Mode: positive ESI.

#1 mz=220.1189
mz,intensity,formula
56.0502,37,C3H6N+ loss of C7H8N4O
67.0549,49,C5H7+ loss of C5H7N5O
68.0501,23,C4H6N+ loss of C6H8N4O
69.0705,24,C5H9+ loss of C5H5N5O
79.0548,46,C6H7+ loss of C4H7N5O
81.0451,35,C4H5N2+ loss of C6H9N3O
81.0704,48,C6H9+ loss of C4H5N5O
91.0545,42,C7H7+ loss of C3H7N5O
93.0703,45,C7H9+ loss of C3H5N5O
95.0607,47,C5H7N2+ loss of C5H7N3O
95.0858,34,C7H11+ loss of C3H3N5O
97.0764,25,C5H9N2+ loss of C5H5N3O
98.0717,27,C4H8N3+ loss of C6H6N2O
105.0700,36,
107.0858,34,
109.0763,28,C6H9N2+ loss of C4H5N3O
110.0716,52,C5H8N3+ loss of C5H6N2O
111.0916,21,C6H11N2+ loss of C4H3N3O
112.0873,36,C5H10N3+ loss of C5H4N2O
117.0699,24,
119.0857,26,
120.0559,21,C6H6N3+ loss of C4H8N2O
121.1012,22,
122.0714,28,C6H8N3+ loss of C4H6N2O
124.0869,29,C6H10N3+ loss of C4H4N2O
134.0715,28,C7H8N3+ loss of C3H6N2O
136.0867,56,C7H10N3+ loss of C3H4N2O
137.0822,100,C6H9N4+ loss of C4H5NO
138.1025,21,C7H12N3+ loss of C3H2N2O
161.0820,44,C8H9N4+ loss of C2H5NO
175.0980,22,C9H11N4+ loss of CH3NO
177.1127,30,
178.1085,46,C8H12N5+ loss of C2H2O
179.0925,65,C8H11N4O+ loss of C2H3N
218.1399,34,
220.1182,46,C10H14N5O+ precursor
-> Tentative composition C10H14N5O+. A better scan would help confirm this. Elutes at 318 s.

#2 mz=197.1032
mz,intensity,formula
55.0186,22,C3H3O+ loss of C5H10N4O
55.0549,44,C4H7+ loss of C4H6N4O2
56.0502,24,C3H6N+ loss of C5H7N3O2
57.0343,18,C3H5O+ loss of C5H8N4O
57.0705,20,C4H9+ loss of C4H4N4O2
67.0548,64,C5H7+ loss of C3H6N4O2
69.0704,51,C5H9+ loss of C3H4N4O2
70.0657,18,C4H8N+ loss of C4H5N3O2
71.0134,18,C3H3O2+ loss of C5H10N4
71.0497,29,C4H7O+ loss of C4H6N4O
74.0969,17,
79.0547,40,C6H7+ loss of C2H6N4O2
81.0340,28,C5H5O+ loss of C3H8N4O
81.0704,70,C6H9+ loss of C2H4N4O2
83.0496,32,C5H7O+ loss of C3H6N4O
83.0860,25,C6H11+ loss of C2H2N4O2
85.0289,20,C4H5O2+ loss of C4H8N4
91.0546,100,
93.0702,52,
95.0496,22,C6H7O+ loss of C2H6N4O
95.0607,20,C5H7N2+ loss of C3H6N2O2
95.0858,59,
97.0650,25,C6H9O+ loss of C2H4N4O
105.0701,23,
107.0857,23,
109.1011,26,
110.0716,31,C5H8N3+ loss of C3H5NO2
113.0824,77,C4H9N4+ loss of C4H4O2
119.0856,20,
121.1012,17,
124.0873,18,C6H10N3+ loss of C2H3NO2
137.0822,57,C6H9N4+ loss of C2H4O2
151.0977,22,C7H11N4+ loss of CH2O2
155.0928,62,C6H11N4O+ loss of C2H2O
179.0928,60,C8H11N4O+ loss of H2O
197.1032,35,C8H13N4O2+ precursor
-> C8H13N4O2+; most likely C8H12N4O2 as [M+H]+. No structure assigned. A better scan would help confirm this. Elutes at 320 s.

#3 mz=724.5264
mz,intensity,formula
55.0187,6,C3H3O+
55.0550,18,C4H7+
57.0342,10,C3H5O+
57.0705,11,C4H9+
60.0816,12,C3H10N+
67.0548,50,C5H7+
69.0706,17,C5H9+
79.0547,34,C6H7+
81.0704,36,C6H9+
83.0862,9,C6H11+
86.0969,18,C5H12N+
91.0546,39,C7H7+
93.0703,34,C7H9+
95.0858,34,C7H11+
97.0652,8,C6H9O+
105.0700,22,C8H9+
107.0859,15,C8H11+
109.1013,10,C8H13+
117.0700,7,C9H9+
119.0856,21,C9H11+
121.1014,14,C9H13+
124.9999,11,C2H6O4P+
129.0546,9,C6H9O3+
131.0859,10,C10H11+
133.1010,12,C10H13+
157.1011,6,C12H13+
184.0731,56,
185.0771,13,
186.0777,6,
203.1794,11,C15H23+
266.2836,13,
269.2257,6,
337.2731,8,
361.2729,100,
362.2761,21,
364.2607,44,C18H39NO4P+
-> Ion formula C41H75NO7P+; adduct and structure open. Elutes at 320 s.

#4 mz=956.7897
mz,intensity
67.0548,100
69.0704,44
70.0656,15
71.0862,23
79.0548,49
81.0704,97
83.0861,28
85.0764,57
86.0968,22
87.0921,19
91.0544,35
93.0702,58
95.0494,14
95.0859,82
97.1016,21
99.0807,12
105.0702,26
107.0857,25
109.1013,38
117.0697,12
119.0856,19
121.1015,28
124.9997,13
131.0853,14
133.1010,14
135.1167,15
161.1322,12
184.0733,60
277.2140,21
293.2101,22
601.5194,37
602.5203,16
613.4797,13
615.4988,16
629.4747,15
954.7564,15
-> Fragments with one fitting formula: 135.1167 C10H15+, 133.1010 C10H13+, 131.0853 C10H11+, 121.1015 C9H13+, 119.0856 C9H11+, 117.0697 C9H9+, 109.1013 C8H13+, 107.0857 C8H11+, 105.0702 C8H9+, 99.0807 C6H11O+, 97.1016 C7H13+, 95.0859 C7H11+, 95.0494 C6H7O+, 93.0702 C7H9+, 91.0544 C7H7+, 87.0921 C4H11N2+, 86.0968 C5H12N+, 85.0764 C4H9N2+, 83.0861 C6H11+, 81.0704 C6H9+, 79.0548 C6H7+, 71.0862 C5H11+, 70.0656 C4H8N+, 69.0704 C5H9+, 67.0548 C5H7+. Elutes at 320 s.

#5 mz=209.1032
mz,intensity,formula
55.0550,45,C4H7+ loss of C5H6N4O2
56.0501,41,C3H6N+ loss of C6H7N3O2
57.0342,30,C3H5O+ loss of C6H8N4O
57.0705,29,C4H9+ loss of C5H4N4O2
67.0548,86,C5H7+ loss of C4H6N4O2
69.0705,58,C5H9+ loss of C4H4N4O2
71.0497,35,C4H7O+ loss of C5H6N4O
79.0547,63,C6H7+ loss of C3H6N4O2
81.0340,45,C5H5O+ loss of C4H8N4O
81.0452,36,C4H5N2+ loss of C5H8N2O2
81.0703,100,C6H9+ loss of C3H4N4O2
83.0497,32,C5H7O+ loss of C4H6N4O
83.0608,54,C4H7N2+ loss of C5H6N2O2
91.0545,54,C7H7+ loss of C2H6N4O2
93.0702,92,C7H9+ loss of C2H4N4O2
95.0495,55,C6H7O+ loss of C3H6N4O
95.0607,36,C5H7N2+ loss of C4H6N2O2
95.0859,88,C7H11+ loss of C2H2N4O2
97.0650,40,C6H9O+ loss of C3H4N4O
97.0763,34,C5H9N2+ loss of C4H4N2O2
105.0702,51,
107.0857,43,
109.0649,33,C7H9O+ loss of C2H4N4O
109.1012,37,
110.0716,47,C5H8N3+ loss of C4H5NO2
112.0873,28,C5H10N3+ loss of C4H3NO2
114.0665,37,C4H8N3O+ loss of C5H5NO
119.0855,45,
121.1011,34,
122.0714,50,C6H8N3+ loss of C3H5NO2
123.0798,38,C6H9N3+•
124.0871,41,C6H10N3+ loss of C3H3NO2
137.0822,39,C6H9N4+ loss of C3H4O2
163.0976,59,C8H11N4+ loss of CH2O2
165.1133,39,C8H13N4+ loss of CO2
166.1087,56,
-> Ion formula C9H13N4O2+; adduct and structure open. A better scan would help confirm this. Elutes at 321 s.
Possible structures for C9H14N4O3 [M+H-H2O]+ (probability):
  Carnosine, NCCC(=O)NC(Cc1cnc[nH]1)C(=O)O (18%)
  none of these (82%)

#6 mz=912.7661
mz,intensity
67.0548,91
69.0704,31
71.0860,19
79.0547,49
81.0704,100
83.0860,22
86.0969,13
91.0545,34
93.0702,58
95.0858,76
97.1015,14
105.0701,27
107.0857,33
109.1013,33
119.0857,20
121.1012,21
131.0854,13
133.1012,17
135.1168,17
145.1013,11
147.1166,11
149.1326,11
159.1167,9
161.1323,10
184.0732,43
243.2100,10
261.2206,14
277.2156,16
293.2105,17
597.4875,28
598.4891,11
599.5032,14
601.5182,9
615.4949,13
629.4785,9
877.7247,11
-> Fragments with one fitting formula: 161.1323 C12H17+, 159.1167 C12H15+, 149.1326 C11H17+, 147.1166 C11H15+, 145.1013 C11H13+, 135.1168 C10H15+, 133.1012 C10H13+, 131.0854 C10H11+, 121.1012 C9H13+, 119.0857 C9H11+, 109.1013 C8H13+, 107.0857 C8H11+, 105.0701 C8H9+, 97.1015 C7H13+, 95.0858 C7H11+, 93.0702 C7H9+, 91.0545 C7H7+, 86.0969 C5H12N+, 83.0860 C6H11+, 81.0704 C6H9+, 79.0547 C6H7+, 71.0860 C5H11+, 69.0704 C5H9+, 67.0548 C5H7+. Elutes at 321 s.

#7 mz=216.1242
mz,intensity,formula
54.0346,18,C3H4N+ loss of C8H10N4
56.0502,22,C3H6N+ loss of C8H8N4
67.0548,20,C5H7+ loss of C6H7N5
72.0813,20,C4H10N+ loss of C7H4N4
81.0452,45,C4H5N2+ loss of C7H9N3
81.0702,26,C6H9+ loss of C5H5N5
83.0604,19,C4H7N2+ loss of C7H7N3
91.0546,32,C7H7+ loss of C4H7N5
93.0453,17,C5H5N2+ loss of C6H9N3
95.0606,34,C5H7N2+ loss of C6H7N3
95.0860,22,C7H11+ loss of C4H3N5
97.0762,20,C5H9N2+ loss of C6H5N3
105.0701,20,C8H9+ loss of C3H5N5
107.0606,27,C6H7N2+ loss of C5H7N3
108.0558,22,C5H6N3+ loss of C6H8N2
109.0762,22,C6H9N2+ loss of C5H5N3
110.0715,24,C5H8N3+ loss of C6H6N2
119.0856,18,
120.0559,24,C6H6N3+ loss of C5H8N2
122.0713,32,C6H8N3+ loss of C5H6N2
131.0852,20,
132.0556,20,C7H6N3+ loss of C4H8N2
134.0714,79,C7H8N3+ loss of C4H6N2
135.0665,42,C6H7N4+ loss of C5H7N
136.0868,26,C7H10N3+ loss of C4H4N2
147.0665,20,C7H7N4+ loss of C4H7N
148.0864,34,C8H10N3+ loss of C3H4N2
149.0819,34,C7H9N4+ loss of C4H5N
161.0821,18,C8H9N4+ loss of C3H5N
173.0820,33,C9H9N4+ loss of C2H5N
174.0770,28,C8H8N5+ loss of C3H6
175.0977,70,C9H11N4+ loss of C2H3N
176.0925,28,
177.1008,18,
188.0934,19,C9H10N5+ loss of C2H4
216.1246,100,C11H14N5+ precursor
-> Ion formula C11H14N5+; adduct and structure open. A better scan would help confirm this. Elutes at 322 s.

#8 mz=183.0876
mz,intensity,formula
55.0549,23,C4H7+ loss of C3H4N4O2
56.0502,19,C3H6N+ loss of C4H5N3O2
67.0548,29,C5H7+ loss of C2H4N4O2
69.0704,20,C5H9+ loss of C2H2N4O2
70.0657,16,C4H8N+ loss of C3H3N3O2
71.0497,16,C4H7O+ loss of C3H4N4O
79.0548,17,
81.0704,37,
83.0244,41,C3H3N2O+ loss of C4H8N2O
83.0495,13,C5H7O+ loss of C2H4N4O
83.0860,14,
86.0967,25,
93.0702,20,
95.0495,13,
95.0607,14,C5H7N2+ loss of C2H4N2O2
95.0859,30,
97.0652,13,
97.0763,26,C5H9N2+ loss of C2H2N2O2
98.0717,14,C4H8N3+ loss of C3H3NO2
98.9616,15,
99.0556,47,C4H7N2O+ loss of C3H4N2O
101.0348,100,C3H5N2O2+ loss of C4H6N2
110.0717,13,C5H8N3+ loss of C2H3NO2
112.0871,16,C5H10N3+ loss of C2HNO2
113.9638,25,
114.9563,41,
115.9641,21,
116.9720,58,
117.9799,25,
118.9672,16,
119.0855,13,
123.0810,13,
136.0866,14,
138.1020,18,
139.9878,28,
140.9960,15,
-> Tentative composition C7H11N4O2+. This spectrum alone may not be enough to confirm it. Elutes at 323 s.

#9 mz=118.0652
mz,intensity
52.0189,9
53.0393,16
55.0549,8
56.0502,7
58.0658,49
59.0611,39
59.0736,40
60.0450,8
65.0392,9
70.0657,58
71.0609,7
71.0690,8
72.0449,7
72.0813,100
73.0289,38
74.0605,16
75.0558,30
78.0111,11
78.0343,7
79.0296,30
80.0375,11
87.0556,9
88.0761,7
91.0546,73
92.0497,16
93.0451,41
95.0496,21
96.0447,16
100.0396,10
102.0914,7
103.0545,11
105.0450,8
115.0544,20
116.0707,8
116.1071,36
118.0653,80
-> Ion formula C8H8N+; adduct and structure open. A better scan would help confirm this. Elutes at 323 s.

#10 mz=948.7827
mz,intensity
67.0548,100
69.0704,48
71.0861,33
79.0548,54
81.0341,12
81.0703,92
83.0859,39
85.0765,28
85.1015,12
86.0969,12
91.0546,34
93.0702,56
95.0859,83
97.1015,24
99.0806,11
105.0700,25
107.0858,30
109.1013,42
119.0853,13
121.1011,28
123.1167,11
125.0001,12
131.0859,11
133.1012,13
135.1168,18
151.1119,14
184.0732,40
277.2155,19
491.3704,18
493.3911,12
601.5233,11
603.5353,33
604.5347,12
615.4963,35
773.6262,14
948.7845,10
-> Fragments with one fitting formula: 135.1168 C10H15+, 133.1012 C10H13+, 131.0859 C10H11+, 123.1167 C9H15+, 121.1011 C9H13+, 119.0853 C9H11+, 109.1013 C8H13+, 107.0858 C8H11+, 105.0700 C8H9+, 99.0806 C6H11O+, 97.1015 C7H13+, 95.0859 C7H11+, 93.0702 C7H9+, 91.0546 C7H7+, 86.0969 C5H12N+, 85.1015 C6H13+, 85.0765 C4H9N2+, 83.0859 C6H11+, 81.0703 C6H9+, 81.0341 C5H5O+, 79.0548 C6H7+, 71.0861 C5H11+, 69.0704 C5H9+, 67.0548 C5H7+. Elutes at 324 s.

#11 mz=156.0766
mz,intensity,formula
55.0549,53,C4H7+ loss of C2H3N3O2
56.0502,43,C3H6N+ loss of C3H4N2O2
57.0342,24,C3H5O+ loss of C3H5N3O
60.0451,24,C2H6NO+ loss of C4H4N2O
67.0548,92,C5H7+ loss of CH3N3O2
69.0453,77,C3H5N2+ loss of C3H5NO2
69.0705,67,C5H9+ loss of CHN3O2
70.0657,41,C4H8N+ loss of C2H2N2O2
71.0133,31,C3H3O2+ loss of C3H7N3
71.0497,34,C4H7O+ loss of C2H3N3O
72.0449,47,C3H6NO+ loss of C3H4N2O
79.0547,34,
81.0704,46,
83.0496,47,C5H7O+ loss of CH3N3O
83.0607,27,C4H7N2+ loss of C2H3NO2
85.0288,26,C4H5O2+ loss of C2H5N3
85.0765,22,C4H9N2+ loss of C2HNO2
86.0605,23,C4H8NO+ loss of C2H2N2O
86.0968,23,
87.0558,24,C3H7N2O+ loss of C3H3NO
93.0702,50,
95.0497,24,
95.0608,36,C5H7N2+ loss of CH3NO2
95.0858,84,
97.0652,61,
97.0761,31,C5H9N2+ loss of CHNO2
98.0478,100,
109.1013,59,
110.0715,81,C5H8N3+ loss of CH2O2
111.0918,29,
112.0872,61,C5H10N3+ loss of CO2
113.0711,29,C5H9N2O+ loss of HNCO
114.0661,58,C4H8N3O+ loss of C2H2O
114.1026,36,
139.0742,84,C6H9N3O+•
154.0973,40,
-> C6H10N3O2+; most likely C6H9N3O2 as [M+H]+. No structure assigned. Elutes at 324 s.

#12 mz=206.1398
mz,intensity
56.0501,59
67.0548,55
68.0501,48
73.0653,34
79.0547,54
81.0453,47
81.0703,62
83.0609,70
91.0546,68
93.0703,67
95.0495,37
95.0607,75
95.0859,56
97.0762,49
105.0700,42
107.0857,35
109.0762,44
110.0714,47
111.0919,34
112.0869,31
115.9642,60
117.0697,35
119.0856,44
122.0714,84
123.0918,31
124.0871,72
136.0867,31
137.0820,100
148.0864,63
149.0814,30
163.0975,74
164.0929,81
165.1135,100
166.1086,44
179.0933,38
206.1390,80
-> Losses from the precursor: C3H6 to 164.0929. Candidate ion formulas, none certain: C10H16N5+ (85% of fragment height). If C10H16N5+: fragment formulas: 166.1086 C7H12N5+, 165.1135 C8H13N4+, 164.0929 C7H10N5+, 163.0975 C8H11N4+, 148.0864 C8H10N3+, 137.0820 C6H9N4+, 136.0867 C7H10N3+, 124.0871 C6H10N3+, 123.0918 C7H11N2+, 122.0714 C6H8N3+, 112.0869 C5H10N3+, 111.0919 C6H11N2+, 110.0714 C5H8N3+, 109.0762 C6H9N2+, 97.0762 C5H9N2+, 95.0859 C7H11+, 95.0607 C5H7N2+, 93.0703 C7H9+, 91.0546 C7H7+, 83.0609 C4H7N2+, 81.0703 C6H9+, 81.0453 C4H5N2+, 79.0547 C6H7+, 68.0501 C4H6N+, 67.0548 C5H7+, 56.0501 C3H6N+. Elutes at 325 s.

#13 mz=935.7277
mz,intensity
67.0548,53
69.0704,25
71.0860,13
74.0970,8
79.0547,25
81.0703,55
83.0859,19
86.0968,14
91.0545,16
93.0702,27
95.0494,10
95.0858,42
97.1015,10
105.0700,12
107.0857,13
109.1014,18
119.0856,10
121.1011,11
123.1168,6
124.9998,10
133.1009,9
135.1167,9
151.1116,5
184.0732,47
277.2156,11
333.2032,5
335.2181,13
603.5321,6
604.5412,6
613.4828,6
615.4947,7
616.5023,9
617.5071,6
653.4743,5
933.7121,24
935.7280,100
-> Fragments with one fitting formula: 135.1167 C10H15+, 133.1009 C10H13+, 123.1168 C9H15+, 121.1011 C9H13+, 119.0856 C9H11+, 109.1014 C8H13+, 107.0857 C8H11+, 105.0700 C8H9+, 97.1015 C7H13+, 95.0858 C7H11+, 95.0494 C6H7O+, 93.0702 C7H9+, 91.0545 C7H7+, 86.0968 C5H12N+, 83.0859 C6H11+, 81.0703 C6H9+, 79.0547 C6H7+, 74.0970 C4H12N+, 71.0860 C5H11+, 69.0704 C5H9+, 67.0548 C5H7+. Elutes at 326 s.

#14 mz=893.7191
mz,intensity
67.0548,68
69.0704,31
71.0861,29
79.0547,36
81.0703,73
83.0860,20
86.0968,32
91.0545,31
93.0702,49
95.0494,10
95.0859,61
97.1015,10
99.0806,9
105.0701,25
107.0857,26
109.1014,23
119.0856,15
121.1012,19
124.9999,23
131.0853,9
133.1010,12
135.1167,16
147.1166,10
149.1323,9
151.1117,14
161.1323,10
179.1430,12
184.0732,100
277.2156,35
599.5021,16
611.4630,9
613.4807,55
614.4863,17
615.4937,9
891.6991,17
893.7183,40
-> Fragments with one fitting formula: 161.1323 C12H17+, 149.1323 C11H17+, 147.1166 C11H15+, 135.1167 C10H15+, 133.1010 C10H13+, 131.0853 C10H11+, 121.1012 C9H13+, 119.0856 C9H11+, 109.1014 C8H13+, 107.0857 C8H11+, 105.0701 C8H9+, 99.0806 C6H11O+, 97.1015 C7H13+, 95.0859 C7H11+, 95.0494 C6H7O+, 93.0702 C7H9+, 91.0545 C7H7+, 86.0968 C5H12N+, 83.0860 C6H11+, 81.0703 C6H9+, 79.0547 C6H7+, 71.0861 C5H11+, 69.0704 C5H9+, 67.0548 C5H7+. Elutes at 326 s.

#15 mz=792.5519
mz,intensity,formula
57.0706,14,C4H9+
60.0815,7,C3H10N+
67.0548,18,C5H7+
69.0705,5,C5H9+
71.0735,3,
71.0861,10,C5H11+
79.0547,14,C6H7+
81.0704,15,C6H9+
83.0860,3,
85.1015,5,C6H13+
86.0969,31,C5H12N+
87.1000,4,
91.0546,20,C7H7+
93.0702,9,C7H9+
95.0859,14,C7H11+
97.1013,3,
98.9845,4,H4O4P+
105.0701,9,C8H9+
107.0857,4,
109.1014,5,C8H13+
117.0700,6,C9H9+
119.0856,6,C9H11+
124.9998,23,C2H6O4P+
129.0697,3,
131.0858,6,C10H11+
133.1011,3,
145.1013,3,
184.0733,100,
185.0768,14,
186.0776,6,
341.3044,3,
649.5145,2,
650.5212,2,
651.5335,42,
652.5366,16,
653.5452,6,
-> Tentative composition C45H79NO8P+. Likely class: Glycerophospholipids. Elutes at 327 s.

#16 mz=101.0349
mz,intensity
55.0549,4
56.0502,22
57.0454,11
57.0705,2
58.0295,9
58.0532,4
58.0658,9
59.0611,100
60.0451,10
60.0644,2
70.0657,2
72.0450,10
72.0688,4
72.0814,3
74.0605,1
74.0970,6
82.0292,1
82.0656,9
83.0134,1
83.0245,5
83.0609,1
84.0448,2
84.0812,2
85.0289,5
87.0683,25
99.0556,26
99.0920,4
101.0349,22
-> C3H5N2O2+; most likely C3H4N2O2 as [M+H]+. No structure assigned. Some main peaks are unassigned, so the spectrum may be mixed. Elutes at 327 s.

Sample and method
Organism or sample type: Mus musculus
MS platform: Q Exactive
Extract: dichloromethane-methanol (3:1)
Method: C8 column, positive mode, Q Exactive
Material: heart slices
Project: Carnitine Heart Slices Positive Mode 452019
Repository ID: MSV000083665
